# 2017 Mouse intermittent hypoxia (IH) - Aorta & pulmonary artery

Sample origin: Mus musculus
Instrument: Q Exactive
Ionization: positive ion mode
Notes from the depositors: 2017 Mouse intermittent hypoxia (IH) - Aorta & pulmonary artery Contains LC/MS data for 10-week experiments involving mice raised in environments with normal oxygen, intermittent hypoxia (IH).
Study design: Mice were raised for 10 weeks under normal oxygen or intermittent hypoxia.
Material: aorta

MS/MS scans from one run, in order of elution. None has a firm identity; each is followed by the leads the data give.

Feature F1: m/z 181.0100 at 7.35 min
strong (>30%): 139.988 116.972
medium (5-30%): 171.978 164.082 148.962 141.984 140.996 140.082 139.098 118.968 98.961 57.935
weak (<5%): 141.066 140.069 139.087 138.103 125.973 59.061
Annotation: Formula: undetermined. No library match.

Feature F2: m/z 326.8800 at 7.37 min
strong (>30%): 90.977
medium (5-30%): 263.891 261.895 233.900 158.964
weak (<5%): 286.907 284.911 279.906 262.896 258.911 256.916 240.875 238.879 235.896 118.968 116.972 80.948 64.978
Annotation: Likely inorganic or metal-containing ion.

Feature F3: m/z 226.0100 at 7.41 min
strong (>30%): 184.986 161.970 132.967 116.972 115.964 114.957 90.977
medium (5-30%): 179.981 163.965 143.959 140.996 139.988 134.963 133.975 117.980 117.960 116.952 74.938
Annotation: Likely inorganic or metal-containing ion.

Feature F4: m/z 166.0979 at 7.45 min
strong (>30%): 166.098 [precursor] 125.083 124.087 [C6H10N3+ (C2H2O lost)]
medium (5-30%): 150.067 [C7H8N3O+ (CH4 lost)] 149.083 149.071 [C8H9N2O+ (NH3 lost)] 148.087 [C8H10N3+ (H2O lost)] 126.067 [C5H8N3O+ (C3H4 lost)] 125.072 [C6H9N2O+ (C2H3N lost)] 83.061 [C4H7N2+ (C4H5NO lost)] 59.061 [C2H7N2+ (C6H5NO lost)]
weak (<5%): 126.103 126.086 126.078 125.973 125.108 109.076 107.061 [C6H7N2+ (C2H5NO lost)]
Annotation: Likely formula C8H11N3O ([M+H]+, ion C8H12N3O+).
Ranked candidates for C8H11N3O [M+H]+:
N-(2,5-dimethylpyrimidin-4-yl)acetamide, CC(=O)Nc1nc(C)ncc1C (in silico) (0.09)
CC(=O)Nc1cnc(C)nc1C (in silico) (0.04)
CC(=O)Nc1nc(C)cnc1C (in silico) (0.04)
not listed (0.83)

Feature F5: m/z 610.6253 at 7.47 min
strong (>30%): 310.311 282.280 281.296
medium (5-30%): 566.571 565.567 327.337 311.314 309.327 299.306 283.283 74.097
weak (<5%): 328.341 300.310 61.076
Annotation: Losses from the precursor: C2H7N to 565.567. Tentative formulas, best first: C38H80N3O2+ 0.82. If right, neutral C38H79N3O2, [M+H]+. Under C38H80N3O2+: fragments: 565.567 C36H73N2O2+, 327.337 C20H43N2O+, 310.311 C20H40NO+, 309.327 C20H41N2+, 299.306 C18H39N2O+, 282.280 C18H36NO+, 281.296 C18H37N2+, 74.097 C4H12N+. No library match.

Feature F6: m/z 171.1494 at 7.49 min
strong (>30%): 171.150 [precursor] 100.112 [C6H14N+ (C3H5NO lost)] 90.977 89.071 [C3H9N2O+ (C6H10 lost)] 72.045 [C3H6NO+ (C6H13N lost)]
medium (5-30%): 130.062 129.103 [C6H13N2O+ (C3H6 lost)] 113.071 [C5H9N2O+ (C4H10 lost)] 112.076 [C6H10NO+ (C3H9N lost)] 101.071 [C4H9N2O+ (C5H10 lost)] 85.076 [C4H9N2+ (C5H10O lost)] 83.086 [C6H11+ (C3H8N2O lost)] 59.061 [C2H7N2+ (C7H12O lost)] 55.055 [C4H7+ (C5H12N2O lost)]
weak (<5%): 111.092 [C6H11N2+ (C3H8O lost)] 72.081 [C4H10N+ (C5H9NO lost)] 70.066 [C4H8N+ (C5H11NO lost)] 60.045 [C2H6NO+ (C7H13N lost)]
Annotation: Likely formula C9H18N2O ([M+H]+, ion C9H19N2O+).

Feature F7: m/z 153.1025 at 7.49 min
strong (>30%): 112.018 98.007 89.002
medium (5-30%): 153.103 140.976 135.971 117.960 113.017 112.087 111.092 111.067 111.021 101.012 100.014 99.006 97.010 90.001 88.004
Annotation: Ion formula probably C8H13N2O+. A better scan would help confirm this. Much of the strong signal is not assigned to this ion.

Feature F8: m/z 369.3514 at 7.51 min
strong (>30%): 369.352 [precursor] 161.133 [C12H17+] 147.117 [C11H15+] 135.118 [C10H15+] 121.102 [C9H13+] 109.102 [C8H13+] 95.086 [C7H11+] 90.977 83.086 [C6H11+] 81.070 [C6H9+]
medium (5-30%): 163.148 [C12H19+] 158.965 149.133 [C11H17+] 119.086 [C9H11+] 105.070 [C8H9+] 97.101 [C7H13+] 93.070 [C7H9+] 69.070 [C5H9+]
Annotation: Composition C27H45+; not identified further.

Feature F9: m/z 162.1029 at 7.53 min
strong (>30%): 162.103 [precursor] 124.087 [C6H10N3+ (C3H2 lost)] 83.061 [C4H7N2+ (C5H5N lost)] 81.045 [C4H5N2+ (C5H7N lost)]
medium (5-30%): 148.087 [C8H10N3+ (CH2 lost)] 147.092 136.088 [C7H10N3+ (C2H2 lost)] 123.092 [C7H11N2+ (C2HN lost)] 123.079 [C6H9N3+•] 122.072 [C6H8N3+ (C3H4 lost)] 107.061 [C6H7N2+ (C3H5N lost)] 82.053 59.061 [C2H7N2+ (C7H5N lost)]
weak (<5%): 140.082 121.076 83.024 82.065 54.034 [C3H4N+ (C6H8N2 lost)]
Annotation: Ion formula probably C9H12N3+.

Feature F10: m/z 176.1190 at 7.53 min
strong (>30%): 176.119 [precursor]
medium (5-30%): 160.087 [C9H10N3+ (CH4 lost)] 159.092 [C10H11N2+ (NH3 lost)] 159.067 150.103 [C8H12N3+ (C2H2 lost)] 137.095 [C7H11N3+•] 136.088 [C7H10N3+ (C3H4 lost)] 136.063 135.092 [C8H11N2+ (C2H3N lost)] 135.067 134.072 [C7H8N3+ (C3H6 lost)] 109.076 [C6H9N2+ (C4H5N lost)] 95.061 [C5H7N2+ (C5H7N lost)] 88.022
weak (<5%): 148.087 [C8H10N3+ (C2H4 lost)] 136.048 119.050 118.065 [C8H8N+ (C2H6N2 lost)]
Annotation: Ion formula probably C10H14N3+. A better scan would help confirm this.

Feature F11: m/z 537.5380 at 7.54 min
strong (>30%): 282.280 [C18H36NO+]
medium (5-30%): 299.306 [C18H39N2O+] 283.283 281.295 [C18H37N2+]
weak (<5%): 537.538 [precursor] 300.309 284.286 264.269 254.248
Annotation: [M+H]+ of C34H68N2O2; a weak lead is N-[2-(hexadecanoylamino)ethyl]hexadecanamide, CCCCCCCCCCCCCCCC(=O)NCCNC(=O)CCCCCCCCCCCCCCC or something close to it. Likely class: Fatty Acyls.
Ranked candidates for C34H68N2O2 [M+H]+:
N-[2-(hexadecanoylamino)ethyl]hexadecanamide, CCCCCCCCCCCCCCCC(=O)NCCNC(=O)CCCCCCCCCCCCCCC (0.68)
not listed (0.32)

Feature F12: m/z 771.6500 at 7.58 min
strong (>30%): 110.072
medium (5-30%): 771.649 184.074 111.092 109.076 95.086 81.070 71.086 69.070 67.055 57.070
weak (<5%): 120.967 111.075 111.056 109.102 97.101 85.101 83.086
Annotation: Low-mass fragments fit 111.092 C6H11N2+, 110.072 C5H8N3+, 109.076 C6H9N2+, 95.086 C7H11+, 81.070 C6H9+, 71.086 C5H11+, 69.070 C5H9+, 67.055 C5H7+, 57.070 C4H9+. Formula: undetermined. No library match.

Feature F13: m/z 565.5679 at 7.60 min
strong (>30%): 310.311 [C20H40NO+] 309.327 [C20H41N2+] 282.280 [C18H36NO+] 281.296 [C18H37N2+]
medium (5-30%): 565.568 [precursor] 327.337 [C20H43N2O+] 311.314 299.306 [C18H39N2O+] 283.283
weak (<5%): 328.341 312.318 300.310 265.273 264.269 226.952 158.964 90.977 61.077
Annotation: [M+H]+ of C36H72N2O2; probably N-[2-(hexadecanoylamino)ethyl]octadecanamide, CCCCCCCCCCCCCCCCCC(=O)NCCNC(=O)CCCCCCCCCCCCCCC or a near isomer.
Ranked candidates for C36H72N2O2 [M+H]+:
N-[2-(hexadecanoylamino)ethyl]octadecanamide, CCCCCCCCCCCCCCCCCC(=O)NCCNC(=O)CCCCCCCCCCCCCCC (0.73)
not listed (0.27)

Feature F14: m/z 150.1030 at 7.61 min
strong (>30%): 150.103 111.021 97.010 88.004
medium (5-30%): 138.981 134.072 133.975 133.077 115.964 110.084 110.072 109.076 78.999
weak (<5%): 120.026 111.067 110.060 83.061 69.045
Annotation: Ion formula probably C8H12N3+. May be an in-source fragment. Much of the strong signal is not assigned to this ion.

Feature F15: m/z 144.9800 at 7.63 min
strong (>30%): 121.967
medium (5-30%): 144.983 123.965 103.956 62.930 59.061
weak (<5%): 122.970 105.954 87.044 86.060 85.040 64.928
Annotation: Likely inorganic or metal-containing ion. A better scan would help confirm this.

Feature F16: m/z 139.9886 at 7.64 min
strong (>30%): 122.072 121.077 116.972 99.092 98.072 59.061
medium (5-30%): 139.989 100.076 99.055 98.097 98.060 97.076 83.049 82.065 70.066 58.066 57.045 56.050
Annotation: Formula: undetermined. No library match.

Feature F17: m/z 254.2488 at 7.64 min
strong (>30%): 254.248 [precursor] 212.238 [C14H30N+ (C2H2O lost)] 83.086 [C6H11+ (C10H21NO lost)] 69.070 [C5H9+ (C11H23NO lost)]
medium (5-30%): 213.241 125.133 [C9H17+ (C7H15NO lost)] 111.117 [C8H15+ (C8H17NO lost)] 97.101 [C7H13+ (C9H19NO lost)] 85.101 [C6H13+ (C10H19NO lost)] 71.086 [C5H11+ (C11H21NO lost)] 60.045 [C2H6NO+ (C14H26 lost)] 57.070 [C4H9+ (C12H23NO lost)] 55.055 [C4H7+ (C12H25NO lost)]
weak (<5%): 214.110 213.114 195.212 [C14H27+ (C2H5NO lost)] 118.972 117.988
Annotation: Likely formula C16H31NO ([M+H]+, ion C16H32NO+).

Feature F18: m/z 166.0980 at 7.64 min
strong (>30%): 166.098 [precursor] 125.083 124.088 [C6H10N3+ (C2H2O lost)]
medium (5-30%): 149.083 149.072 [C8H9N2O+ (NH3 lost)] 148.087 [C8H10N3+ (H2O lost)] 126.067 [C5H8N3O+ (C3H4 lost)] 125.072 [C6H9N2O+ (C2H3N lost)] 109.076 [C6H9N2+ (C2H3NO lost)] 107.061 [C6H7N2+ (C2H5NO lost)] 83.061 [C4H7N2+ (C4H5NO lost)] 59.061 [C2H7N2+ (C6H5NO lost)]
weak (<5%): 150.067 [C7H8N3O+ (CH4 lost)] 126.103 126.086 126.078 125.108 67.030
Annotation: Likely formula C8H11N3O ([M+H]+, ion C8H12N3O+).
Ranked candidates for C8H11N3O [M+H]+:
N-(2,5-dimethylpyrimidin-4-yl)acetamide, CC(=O)Nc1nc(C)ncc1C (in silico) (0.09)
CC(=O)Nc1cnc(C)nc1C (in silico) (0.04)
CC(=O)Nc1nc(C)cnc1C (in silico) (0.04)
not listed (0.83)

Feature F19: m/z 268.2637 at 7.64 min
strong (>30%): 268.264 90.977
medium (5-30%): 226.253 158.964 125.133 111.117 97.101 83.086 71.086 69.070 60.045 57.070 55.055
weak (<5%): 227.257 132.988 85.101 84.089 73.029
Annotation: Ion formula probably C17H34NO+.

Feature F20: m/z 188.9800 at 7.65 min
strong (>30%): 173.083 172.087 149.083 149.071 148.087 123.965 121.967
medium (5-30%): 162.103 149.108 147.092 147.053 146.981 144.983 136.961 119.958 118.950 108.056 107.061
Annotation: Formula: undetermined. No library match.

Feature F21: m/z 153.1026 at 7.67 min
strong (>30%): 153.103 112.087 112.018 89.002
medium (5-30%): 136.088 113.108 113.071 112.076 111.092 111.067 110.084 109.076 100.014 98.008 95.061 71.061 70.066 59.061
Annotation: Ion formula probably C8H13N2O+.

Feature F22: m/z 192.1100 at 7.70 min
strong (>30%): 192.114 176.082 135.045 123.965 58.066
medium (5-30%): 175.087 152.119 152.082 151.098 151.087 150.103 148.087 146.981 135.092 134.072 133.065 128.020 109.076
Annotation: Low-mass fragments fit 152.119 C8H14N3+, 109.076 C6H9N2+, 58.066 C3H8N+. Formula: undetermined. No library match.

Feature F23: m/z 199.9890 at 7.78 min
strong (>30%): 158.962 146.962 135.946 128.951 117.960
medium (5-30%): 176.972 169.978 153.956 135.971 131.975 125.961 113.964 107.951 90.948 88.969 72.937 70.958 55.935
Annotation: Likely inorganic or metal-containing ion.

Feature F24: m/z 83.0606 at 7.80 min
strong (>30%): 83.061 [precursor] 56.050 [C3H6N+ (HCN lost)]
medium (5-30%): 74.097 59.050
weak (<5%): 74.060 72.982 69.080 61.029 60.045 57.071 57.034 55.055
Annotation: Tentatively Fomepizole, Cc1cn[nH]c1 (C4H6N2, [M+H]+). Likely class: Azoles.
Ranked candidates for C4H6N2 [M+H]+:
Fomepizole, Cc1cn[nH]c1 (0.62)
4-methylimidazole, Cc1cnc[nH]1 (0.06)
not listed (0.32)

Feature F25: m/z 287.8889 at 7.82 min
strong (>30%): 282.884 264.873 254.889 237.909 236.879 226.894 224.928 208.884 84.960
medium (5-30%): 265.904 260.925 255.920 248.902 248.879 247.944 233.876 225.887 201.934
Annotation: Likely inorganic or metal-containing ion.
